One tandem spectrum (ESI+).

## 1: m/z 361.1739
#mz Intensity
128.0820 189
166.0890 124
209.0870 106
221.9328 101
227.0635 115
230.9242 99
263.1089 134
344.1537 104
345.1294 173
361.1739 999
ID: No annotation. RT 1.8 min.

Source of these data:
Organism or sample type: Homo sapiens
Acquired on: maXis
Clinical group: healthy
Extract: ethanol-water 1:1
Method: C18 reverse phase, ESI positive, maXis
Material: facial skin swab
Title: Shiseido skin samples
